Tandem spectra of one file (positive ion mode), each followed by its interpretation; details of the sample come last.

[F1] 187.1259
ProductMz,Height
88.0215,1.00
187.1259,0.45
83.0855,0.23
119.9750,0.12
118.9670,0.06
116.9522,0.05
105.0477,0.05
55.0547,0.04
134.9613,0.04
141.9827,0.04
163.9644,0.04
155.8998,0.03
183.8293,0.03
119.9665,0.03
[M+H]+ of C9H18N2S, probably 3-cyclohexyl-1,1-dimethylthiourea, CN(C)C(=S)NC1CCCCC1. Elutes at 903 s. Collision energy 30.
Ranked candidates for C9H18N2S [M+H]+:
- 73% 3-cyclohexyl-1,1-dimethylthiourea, CN(C)C(=S)NC1CCCCC1
- 27% something else
Fragment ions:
- 55.0547 C4H7+
- 83.0855 C6H11+ from *C1CCCCC1
- 88.0215 C3H6NS+ (loss of C6H13N)
- 105.0477 C3H9N2S+ (loss of C6H10)
- 187.1259 C9H19N2S+ precursor

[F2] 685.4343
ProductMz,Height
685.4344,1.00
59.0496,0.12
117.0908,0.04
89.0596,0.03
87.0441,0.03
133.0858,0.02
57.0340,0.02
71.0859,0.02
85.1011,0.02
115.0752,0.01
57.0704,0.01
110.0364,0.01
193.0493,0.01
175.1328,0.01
[M+Na]+ of C42H63O4P; best candidate, uncertain: Tris(2,4-di-tert-butylphenyl)phosphate, CC(C)(C)c1ccc(OP(=O)(Oc2ccc(C(C)(C)C)cc2C(C)(C)C)Oc2ccc(C(C)(C)C)cc2C(C)(C)C)c(C(C)(C)C)c1. This ion alone may not settle the call. Elutes at 911 s. Collision energy 30.
Fragment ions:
- 57.0340 C3H5O+
- 57.0704 C4H9+
- 59.0496 C3H7O+
- 71.0859 C5H11+
- 85.1011 C6H13+
- 685.4344 C42H63NaO4P+ precursor

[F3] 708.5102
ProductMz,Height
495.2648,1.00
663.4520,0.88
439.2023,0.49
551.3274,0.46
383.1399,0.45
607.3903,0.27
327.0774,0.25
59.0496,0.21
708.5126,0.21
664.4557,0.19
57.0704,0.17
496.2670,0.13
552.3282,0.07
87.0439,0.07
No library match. No formula scored well. Neutral losses: C2H7N to 663.4520. Low-mass fragments fit 87.0439 C4H7O2+, 59.0496 C3H7O+, 57.0704 C4H9+. Elutes at 912 s. Collision energy 30.

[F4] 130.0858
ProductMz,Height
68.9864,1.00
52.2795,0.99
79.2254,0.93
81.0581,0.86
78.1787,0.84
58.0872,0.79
Ion formula probably C6H12NO2+. Much of the strong signal is not assigned to this ion. The spectrum may be mixed. Elutes at 1112 s. Collision energy 30.

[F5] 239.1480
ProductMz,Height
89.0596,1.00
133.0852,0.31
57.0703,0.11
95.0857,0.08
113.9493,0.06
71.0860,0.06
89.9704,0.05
[M+H]+ of C10H22O6, probably pentaethylene glycol, OCCOCCOCCOCCOCCO. Elutes at 1114 s. Collision energy 30.
Ranked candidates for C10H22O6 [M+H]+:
- 88% pentaethylene glycol, OCCOCCOCCOCCOCCO
- 12% something else
Fragment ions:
- 57.0703 C4H9+
- 71.0860 C5H11+
- 89.0596 C4H9O2+ from *CCOCCO
- 95.0857 C7H11+

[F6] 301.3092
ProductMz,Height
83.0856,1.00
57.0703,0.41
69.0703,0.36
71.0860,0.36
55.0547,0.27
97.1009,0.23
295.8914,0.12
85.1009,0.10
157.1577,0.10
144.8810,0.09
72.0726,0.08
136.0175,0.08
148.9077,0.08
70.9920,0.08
Ion formula probably C19H41O2+. Elutes at 1118 s. Collision energy 30.
Ranked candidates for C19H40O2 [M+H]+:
- 7% nonadecane-1,10-diol, CCCCCCCCCC(O)CCCCCCCCCO
- 5% nonadecane-1,12-diol, CCCCCCCC(O)CCCCCCCCCCCO
- 3% 10-nonoxydecan-1-ol, CCCCCCCCCOCCCCCCCCCCO
- 85% something else
Fragment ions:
- 55.0547 C4H7+
- 57.0703 C4H9+
- 69.0703 C5H9+
- 71.0860 C5H11+
- 83.0856 C6H11+
- 85.1009 C6H13+
- 97.1009 C7H13+
- 157.1577 C10H21O+

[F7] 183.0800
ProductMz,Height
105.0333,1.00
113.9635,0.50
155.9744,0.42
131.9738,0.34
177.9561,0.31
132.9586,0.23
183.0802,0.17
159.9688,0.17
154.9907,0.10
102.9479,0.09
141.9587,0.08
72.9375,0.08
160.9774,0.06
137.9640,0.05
[M+H]+ of C13H10O; best candidate, uncertain: Benzophenone, O=C(c1ccccc1)c1ccccc1. Much of the strong signal is not assigned to this ion. The spectrum may be mixed. Elutes at 1134 s. Collision energy 30.

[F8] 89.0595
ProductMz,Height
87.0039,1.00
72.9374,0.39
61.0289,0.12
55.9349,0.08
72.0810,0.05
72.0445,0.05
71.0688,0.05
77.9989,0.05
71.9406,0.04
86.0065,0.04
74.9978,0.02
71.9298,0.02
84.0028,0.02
Composition C4H9O2+; not identified further. A better scan would help confirm this. Much of the strong signal is not assigned to this ion. Elutes at 1158 s. Collision energy 30.

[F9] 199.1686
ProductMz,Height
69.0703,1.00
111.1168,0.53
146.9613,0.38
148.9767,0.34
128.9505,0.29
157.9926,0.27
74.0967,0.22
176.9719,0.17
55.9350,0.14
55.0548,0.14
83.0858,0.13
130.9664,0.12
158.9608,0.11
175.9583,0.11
Ion formula probably C12H23O2+. Much of the strong signal is not assigned to this ion. Elutes at 1158 s. Collision energy 30.

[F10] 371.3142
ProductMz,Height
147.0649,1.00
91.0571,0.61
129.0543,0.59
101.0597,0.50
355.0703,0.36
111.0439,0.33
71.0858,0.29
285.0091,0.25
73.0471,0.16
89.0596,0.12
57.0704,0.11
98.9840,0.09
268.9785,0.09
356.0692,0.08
[M+H]+ of C22H42O4; best candidate, uncertain: Di(2-ethylhexyl) adipate, CCCCC(CC)COC(=O)CCCCC(=O)OCC(CC)CCCC. Likely class: Fatty Acyls. Elutes at 1175 s. Collision energy 30.
Ranked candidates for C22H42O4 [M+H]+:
- 62% Di(2-ethylhexyl) adipate, CCCCC(CC)COC(=O)CCCCC(=O)OCC(CC)CCCC
- 7% Dioctyl adipate, CCCCCCCCOC(=O)CCCCC(=O)OCCCCCCCC
- 31% something else
Fragment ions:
- 57.0704 C4H9+
- 71.0858 C5H11+
- 101.0597 C5H9O2+
- 111.0439 C6H7O2+
- 129.0543 C6H9O3+
- 147.0649 C6H11O4+

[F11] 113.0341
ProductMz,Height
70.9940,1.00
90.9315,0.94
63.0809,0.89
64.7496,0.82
Ion formula probably C4H5N2O2+. Much of the strong signal is not assigned to this ion. The spectrum may be mixed. Elutes at 1177 s. Collision energy 30.

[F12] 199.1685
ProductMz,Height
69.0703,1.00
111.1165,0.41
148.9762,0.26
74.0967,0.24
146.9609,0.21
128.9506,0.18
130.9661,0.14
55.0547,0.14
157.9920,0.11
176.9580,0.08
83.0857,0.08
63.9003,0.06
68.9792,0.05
Ion formula probably C12H23O2+. The call may need more than this one scan. Elutes at 1183 s. Collision energy 30.
Fragment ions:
- 55.0547 C4H7+
- 69.0703 C5H9+
- 83.0857 C6H11+
- 111.1165 C8H15+ (loss of C4H8O2)

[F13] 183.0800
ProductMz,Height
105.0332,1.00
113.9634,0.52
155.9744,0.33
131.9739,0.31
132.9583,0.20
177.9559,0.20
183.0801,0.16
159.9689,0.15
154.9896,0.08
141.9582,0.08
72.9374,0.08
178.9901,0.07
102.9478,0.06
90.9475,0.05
[M+H]+ of C13H10O; a weak lead is Benzophenone, O=C(c1ccccc1)c1ccccc1 or something close to it. Much of the strong signal is not assigned to this ion. The spectrum may be mixed. Elutes at 1184 s. Collision energy 30.

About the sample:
Acquired on: Thermo Scientific Q Exactive Plus
